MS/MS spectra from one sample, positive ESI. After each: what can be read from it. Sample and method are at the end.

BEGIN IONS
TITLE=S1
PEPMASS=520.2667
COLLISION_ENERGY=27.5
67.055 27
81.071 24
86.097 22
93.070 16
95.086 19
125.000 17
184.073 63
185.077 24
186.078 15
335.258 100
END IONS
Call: A weak lead: LPS 18:3, C24H42NO9P, [M+H]+.

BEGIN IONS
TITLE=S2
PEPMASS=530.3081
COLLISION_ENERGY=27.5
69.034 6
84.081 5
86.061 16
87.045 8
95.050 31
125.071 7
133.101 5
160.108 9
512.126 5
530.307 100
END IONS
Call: Small ions: 160.108 C6H14N3O2+, 133.101 C10H13+, 125.071 C6H9N2O+, 95.050 C6H7O+, 87.045 C4H7O2+, 86.061 C4H8NO+, 84.081 C5H10N+, 69.034 C4H5O+.

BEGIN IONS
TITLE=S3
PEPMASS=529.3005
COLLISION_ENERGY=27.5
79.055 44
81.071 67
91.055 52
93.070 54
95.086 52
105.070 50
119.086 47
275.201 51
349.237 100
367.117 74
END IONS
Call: Precursor loses C6H12O6 to 349.237. Likely formula C27H44O10 ([M+H]+, ion C27H45O10+).

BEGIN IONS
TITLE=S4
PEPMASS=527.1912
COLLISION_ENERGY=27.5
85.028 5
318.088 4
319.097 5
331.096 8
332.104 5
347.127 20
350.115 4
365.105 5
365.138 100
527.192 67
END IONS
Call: Precursor loses C6H10O5 to 365.138, C6H12O6 to 347.127. Ion formula probably C28H31O10+.

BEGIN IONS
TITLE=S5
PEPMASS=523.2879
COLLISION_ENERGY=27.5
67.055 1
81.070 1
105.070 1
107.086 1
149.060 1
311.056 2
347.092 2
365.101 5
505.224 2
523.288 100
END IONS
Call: Ion formula probably C26H44NaO9+.

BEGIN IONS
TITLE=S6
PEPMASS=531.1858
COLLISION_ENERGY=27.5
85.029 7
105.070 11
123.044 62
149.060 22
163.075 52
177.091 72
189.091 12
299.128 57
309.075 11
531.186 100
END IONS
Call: Small ions: 123.044 C7H7O2+, 105.070 C8H9+, 85.029 C4H5O2+. Formula candidates: C27H31O11+, score 0.88.

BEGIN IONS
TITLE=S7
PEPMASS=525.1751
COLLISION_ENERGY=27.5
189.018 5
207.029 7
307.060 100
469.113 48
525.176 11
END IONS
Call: Precursor loses C4H8 to 469.113. Ion formula probably C28H29O10+.

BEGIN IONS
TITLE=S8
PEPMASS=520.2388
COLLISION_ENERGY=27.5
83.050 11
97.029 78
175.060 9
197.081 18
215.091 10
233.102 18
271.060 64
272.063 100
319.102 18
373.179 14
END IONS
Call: Ion formula probably C23H38NO12+.
Structure candidates for C23H34O12 [M+NH4]+, most likely first: CCC(C)C(=O)OCC1(O)COC(OC2C(Oc3ccc(CO)cc3)OC(CO)C(O)C2O)C1O 14%; other 86%

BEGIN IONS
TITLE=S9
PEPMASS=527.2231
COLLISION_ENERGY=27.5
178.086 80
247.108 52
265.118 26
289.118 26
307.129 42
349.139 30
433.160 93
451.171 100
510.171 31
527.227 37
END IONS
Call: Formula candidates: C24H35N2O11+, score 0.62.

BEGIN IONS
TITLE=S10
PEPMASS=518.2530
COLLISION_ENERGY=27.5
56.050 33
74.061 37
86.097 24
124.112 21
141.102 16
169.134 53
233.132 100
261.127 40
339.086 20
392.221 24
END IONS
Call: Small ions: 169.134 C9H17N2O+, 141.102 C7H13N2O+, 124.112 C8H14N+, 86.097 C5H12N+. Formula candidates: C23H40N3O8S+, score 0.14.

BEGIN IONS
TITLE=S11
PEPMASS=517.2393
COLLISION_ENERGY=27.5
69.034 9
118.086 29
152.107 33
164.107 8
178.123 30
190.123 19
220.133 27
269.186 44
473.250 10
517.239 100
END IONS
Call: Precursor loses CO2 to 473.250. Small ions: 164.107 C10H14NO+, 152.107 C9H14NO+, 118.086 C5H12NO2+. Formula candidates: C23H37N2O11+, score 0.47.

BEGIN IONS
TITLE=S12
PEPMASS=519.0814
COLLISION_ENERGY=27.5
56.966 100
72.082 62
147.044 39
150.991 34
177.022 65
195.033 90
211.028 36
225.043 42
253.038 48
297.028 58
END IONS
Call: No annotation.

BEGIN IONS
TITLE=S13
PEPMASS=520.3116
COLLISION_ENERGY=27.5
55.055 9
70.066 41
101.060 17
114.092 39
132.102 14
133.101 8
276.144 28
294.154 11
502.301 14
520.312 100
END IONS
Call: Precursor loses H2O to 502.301. Ion formula probably C25H46NO10+.

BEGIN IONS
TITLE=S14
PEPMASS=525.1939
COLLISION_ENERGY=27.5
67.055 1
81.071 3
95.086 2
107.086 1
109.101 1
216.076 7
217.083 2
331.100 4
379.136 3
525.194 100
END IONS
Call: Precursor loses C6H10O4 to 379.136. Likely formula C23H34O12 ([M+Na]+, ion C23H34NaO12+).
Structure candidates for C23H34O12 [M+Na]+, most likely first: C=CCc1cc(OC)c(OC2OC(COC3OC(C)C(O)C(O)C3O)C(O)C(O)C2O)c(OC)c1 31%; CC=Cc1cc(OC)c(OC2OC(COC3OC(C)C(O)C(O)C3O)C(O)C(O)C2O)c(OC)c1 6%; C=CCc1cc(OC)c(OC2OC(CO)C(O)C(O)C2OC2OC(C)C(O)C(O)C2O)c(OC)c1 6%; other 57%

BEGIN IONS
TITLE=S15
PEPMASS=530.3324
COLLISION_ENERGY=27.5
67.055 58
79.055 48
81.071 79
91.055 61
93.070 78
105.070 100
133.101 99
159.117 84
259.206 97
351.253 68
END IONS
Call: Ion formula probably C27H48NO9+.

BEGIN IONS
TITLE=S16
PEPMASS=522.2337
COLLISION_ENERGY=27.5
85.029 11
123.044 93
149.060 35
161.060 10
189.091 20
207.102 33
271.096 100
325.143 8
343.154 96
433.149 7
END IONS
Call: Likely formula C26H32O10 ([M+NH4]+, ion C26H36NO10+).

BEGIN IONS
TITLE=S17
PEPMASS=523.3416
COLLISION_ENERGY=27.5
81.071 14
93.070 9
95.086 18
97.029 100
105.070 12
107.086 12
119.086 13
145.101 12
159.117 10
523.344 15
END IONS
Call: Small ions: 159.117 C12H15+, 145.101 C11H13+, 119.086 C9H11+, 107.086 C8H11+, 105.070 C8H9+, 97.029 C5H5O2+, 95.086 C7H11+, 81.071 C6H9+. Formula candidates: C33H47O5+, score 0.78.

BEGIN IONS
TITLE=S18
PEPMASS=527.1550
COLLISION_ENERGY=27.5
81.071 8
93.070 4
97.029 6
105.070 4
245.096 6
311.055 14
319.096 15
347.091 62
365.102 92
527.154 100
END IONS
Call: Precursor loses C6H10O5 to 365.102, C6H12O6 to 347.091. Ion formula probably C27H27O11+.

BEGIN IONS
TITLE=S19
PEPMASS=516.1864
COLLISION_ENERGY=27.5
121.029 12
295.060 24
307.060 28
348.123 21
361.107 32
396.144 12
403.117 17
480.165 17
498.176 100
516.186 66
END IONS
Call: Precursor loses H2O to 498.176, 2 H2O to 480.165. Ion formula probably C26H30NO10+.

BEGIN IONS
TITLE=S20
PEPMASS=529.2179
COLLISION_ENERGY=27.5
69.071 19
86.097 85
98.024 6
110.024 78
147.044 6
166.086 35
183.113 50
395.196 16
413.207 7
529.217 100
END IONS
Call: Small ions: 110.024 C5H4NO2+, 98.024 C4H4NO2+, 86.097 C5H12N+. Formula candidates: C27H33N2O9+, score 0.64.

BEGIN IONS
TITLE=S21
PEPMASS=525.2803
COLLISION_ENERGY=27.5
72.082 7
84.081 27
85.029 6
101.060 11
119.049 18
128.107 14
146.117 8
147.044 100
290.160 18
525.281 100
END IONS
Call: Ion formula probably C26H41N2O9+.

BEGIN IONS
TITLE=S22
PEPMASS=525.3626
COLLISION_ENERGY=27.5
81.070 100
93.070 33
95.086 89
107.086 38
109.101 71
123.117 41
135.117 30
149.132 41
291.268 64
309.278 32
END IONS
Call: Small ions: 149.132 C11H17+, 135.117 C10H15+, 123.117 C9H15+, 109.101 C8H13+, 107.086 C8H11+, 95.086 C7H11+, 93.070 C7H9+, 81.070 C6H9+.

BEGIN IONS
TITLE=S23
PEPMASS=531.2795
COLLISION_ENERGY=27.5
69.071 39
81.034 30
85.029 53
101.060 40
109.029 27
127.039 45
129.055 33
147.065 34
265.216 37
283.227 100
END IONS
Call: Likely formula C26H42O11 ([M+H]+, ion C26H43O11+).

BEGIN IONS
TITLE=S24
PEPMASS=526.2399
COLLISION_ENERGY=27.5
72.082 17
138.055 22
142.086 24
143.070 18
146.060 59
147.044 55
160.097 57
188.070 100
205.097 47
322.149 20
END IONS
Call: Small ions: 160.097 C7H14NO3+, 143.070 C7H11O3+, 142.086 C7H12NO2+, 138.055 C7H8NO2+.

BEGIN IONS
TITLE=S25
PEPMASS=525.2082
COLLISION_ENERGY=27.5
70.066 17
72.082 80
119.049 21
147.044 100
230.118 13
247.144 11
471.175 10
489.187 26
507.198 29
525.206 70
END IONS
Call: Precursor loses H2O to 507.198, 2 H2O to 489.187.

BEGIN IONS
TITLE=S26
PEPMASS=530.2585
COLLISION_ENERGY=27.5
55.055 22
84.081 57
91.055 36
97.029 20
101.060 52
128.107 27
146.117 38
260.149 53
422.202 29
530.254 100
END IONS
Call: Small ions: 146.117 C7H16NO2+, 128.107 C7H14NO+, 101.060 C5H9O2+, 97.029 C5H5O2+, 91.055 C7H7+, 84.081 C5H10N+. Formula candidates: C25H40NO11+, score 0.65.

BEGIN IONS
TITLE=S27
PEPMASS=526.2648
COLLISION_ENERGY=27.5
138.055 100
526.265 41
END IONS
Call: Small ions: 138.055 C7H8NO2+. Formula candidates: C26H40NO10+, score 0.82; C27H44NO5S2+, score 0.11.

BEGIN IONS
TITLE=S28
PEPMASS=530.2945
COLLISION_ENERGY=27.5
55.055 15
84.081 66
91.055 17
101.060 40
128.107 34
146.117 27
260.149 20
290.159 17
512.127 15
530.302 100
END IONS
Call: Small ions: 146.117 C7H16NO2+, 128.107 C7H14NO+, 101.060 C5H9O2+, 91.055 C7H7+, 84.081 C5H10N+. Formula candidates: C26H44NO10+, score 0.27.

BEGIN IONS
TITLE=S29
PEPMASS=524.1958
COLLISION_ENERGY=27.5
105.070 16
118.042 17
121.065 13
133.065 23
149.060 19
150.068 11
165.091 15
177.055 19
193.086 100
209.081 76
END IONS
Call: Ion formula probably C25H34NO9S+.

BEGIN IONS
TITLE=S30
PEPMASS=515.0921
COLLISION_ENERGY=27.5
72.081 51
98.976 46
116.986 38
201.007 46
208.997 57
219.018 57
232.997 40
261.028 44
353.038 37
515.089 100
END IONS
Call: Unassigned.

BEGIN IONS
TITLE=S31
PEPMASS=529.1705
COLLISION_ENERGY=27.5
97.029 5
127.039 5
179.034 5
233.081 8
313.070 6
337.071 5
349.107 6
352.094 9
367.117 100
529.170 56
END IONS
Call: Precursor loses C6H10O5 to 367.117. Likely formula C27H28O11 ([M+H]+, ion C27H29O11+).

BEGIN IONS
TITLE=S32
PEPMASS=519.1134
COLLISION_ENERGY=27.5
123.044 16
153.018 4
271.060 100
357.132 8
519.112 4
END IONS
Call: Likely O=C(O)CC(=O)OCC1OC(Oc2cc(O)c3c(=O)cc(-c4ccc(O)cc4)oc3c2)C(O)C(O)C1O or a close isomer (C24H22O13, [M+H]+).

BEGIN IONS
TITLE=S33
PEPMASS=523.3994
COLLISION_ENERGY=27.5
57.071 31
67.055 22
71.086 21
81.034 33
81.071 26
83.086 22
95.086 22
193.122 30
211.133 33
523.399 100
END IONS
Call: Ion formula probably C31H55O6+.

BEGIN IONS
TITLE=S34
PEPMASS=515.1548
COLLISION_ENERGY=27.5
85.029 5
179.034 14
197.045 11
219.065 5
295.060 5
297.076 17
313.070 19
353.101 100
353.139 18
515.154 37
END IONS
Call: Precursor loses C6H10O5 to 353.101. Small ions: 85.029 C4H5O2+. Formula candidates: C26H27O11+, score 0.87.

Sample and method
Study organism: Ormosia hosiei
MS platform: Q Exactive
Dataset: Reference metabolome of Ormosia hosiei, several tissues, redundant spectra removed
